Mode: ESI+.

{"title": "S1", "parent_mz": 337.1708, "mz_values": [337.171, 260.111, 257.160, 242.101, 232.117, 224.100, 219.083, 216.121, 214.103, 198.111, 180.101, 175.117, 173.137, 164.928, 158.091, 156.109, 130.095, 128.072, 116.070, 114.094, 96.919, 70.062], "intensity_values": [100, 27, 32, 35, 19, 14, 19, 27, 17, 48, 13, 58, 80, 50, 37, 15, 29, 14, 19, 88, 19, 15], "assignment": ["precursor", "C11H18NO6+ loss of CH7N3O", "C11H21N4O3+ loss of CH4O4", "C11H16NO5+ loss of CH9N3O2", "C10H18NO5+", "C10H14N3O3+", "C9H15O6+", "C10H18NO4+", "", "C10H16NO3+", "C10H14NO2+", "C6H15N4O2+", "C7H17N4O+", "", "C6H12N3O2+", "", "C5H12N3O+", "", "C5H10NO2+", "", "", ""]}
Call: Ion C12H25N4O7+, likely [M+H]+ of C12H24N4O7; structure open. This scan alone may not settle the call. Estimated probability 0.89. RT 0.2 min.
Candidates for C12H24N4O7 [M+H]+, with the chance of each: N2-Fructopyranosylarginine, N=C(N)NCCCC(NCC1(O)OCC(O)C(O)C1O)C(=O)O 14% | NC(N)=NCCCC(NC(C=O)C(O)C(O)C(O)CO)C(=O)O (in silico) 6% | NC(N)=NCCCC(NC1C(O)OC(CO)C(O)C1O)C(=O)O 5% | NC(N)=NCCCC(NCC(=O)C(O)C(O)C(O)CO)C(=O)O 5% | not listed 70%

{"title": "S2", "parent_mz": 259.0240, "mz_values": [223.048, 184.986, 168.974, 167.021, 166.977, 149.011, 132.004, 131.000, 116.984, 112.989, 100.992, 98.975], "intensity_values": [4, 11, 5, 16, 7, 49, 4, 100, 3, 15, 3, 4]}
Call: Likely metal adduct ion. Estimated probability 0.82. RT 1.7 min.

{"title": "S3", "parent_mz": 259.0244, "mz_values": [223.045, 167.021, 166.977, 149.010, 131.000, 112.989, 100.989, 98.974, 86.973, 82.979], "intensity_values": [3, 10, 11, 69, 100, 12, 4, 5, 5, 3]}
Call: Likely metal adduct ion. Estimated probability 0.82. RT 0.6 min.

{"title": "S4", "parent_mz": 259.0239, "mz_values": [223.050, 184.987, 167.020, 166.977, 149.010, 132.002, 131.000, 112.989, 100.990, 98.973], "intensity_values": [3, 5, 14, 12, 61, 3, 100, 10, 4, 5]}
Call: Likely metal adduct ion. Estimated probability 0.82. RT 0.1 min.

{"title": "S5", "parent_mz": 309.1284, "mz_values": [273.108, 238.068, 228.085, 226.071, 225.086, 208.059, 192.063, 180.063, 172.058, 164.068, 162.054, 161.067, 147.073, 144.062, 142.046, 134.058, 130.048, 126.053, 114.053, 97.027, 84.043, 81.033], "intensity_values": [18, 11, 11, 8, 20, 49, 21, 9, 7, 9, 15, 9, 10, 10, 16, 8, 100, 22, 11, 21, 15, 8], "assignment": ["C11H17N2O6+ loss of 2 H2O", "C11H12NO5+ loss of H9NO3", "C10H14NO5+ loss of CH7NO3", "", "C10H13N2O4+ loss of CH8O4", "C10H10NO4+", "C10H10NO3+", "C9H10NO3+", "C7H10NO4+", "C9H10NO2+", "C9H8NO2+", "", "C5H11N2O3+", "", "", "C8H8NO+", "C5H8NO3+", "C6H8NO2+", "C5H8NO2+", "C5H5O2+", "C4H6NO+", "C5H5O+"]}
Call: [M+H]+ of C11H20N2O8; best candidate, uncertain: NC(=O)CCC(NCC(=O)C(O)C(O)C(O)CO)C(=O)O. Class: Carboxylic acids and derivatives. Estimated probability 0.54. RT 0.3 min.
Candidates for C11H20N2O8 [M+H]+, with the chance of each: NC(=O)CCC(NCC(=O)C(O)C(O)C(O)CO)C(=O)O 54% | not listed 46%

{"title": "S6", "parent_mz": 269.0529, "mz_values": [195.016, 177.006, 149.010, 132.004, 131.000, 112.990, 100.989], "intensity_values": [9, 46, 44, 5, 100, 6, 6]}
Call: Likely metal adduct ion. Estimated probability 0.70. RT 0.1 min.

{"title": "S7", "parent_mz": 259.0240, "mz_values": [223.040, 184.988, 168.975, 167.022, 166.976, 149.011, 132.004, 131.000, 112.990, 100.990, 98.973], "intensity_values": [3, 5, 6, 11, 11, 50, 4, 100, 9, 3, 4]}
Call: Likely metal adduct ion. Estimated probability 0.82. RT 0.1 min.

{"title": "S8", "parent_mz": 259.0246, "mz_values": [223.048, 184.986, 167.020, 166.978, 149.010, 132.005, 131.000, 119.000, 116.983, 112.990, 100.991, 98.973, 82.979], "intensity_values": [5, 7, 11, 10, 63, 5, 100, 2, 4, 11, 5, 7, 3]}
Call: Likely metal adduct ion. Estimated probability 0.82. RT 2.7 min.

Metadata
Organism or sample type: Mus musculus
MS platform: maXis
Study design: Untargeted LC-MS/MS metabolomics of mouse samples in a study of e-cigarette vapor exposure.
Sample: method: C18 reversed-phase UHPLC, positive mode, maXis Impact; extract: methanol
Dataset: SEED - - E-cig
Keywords: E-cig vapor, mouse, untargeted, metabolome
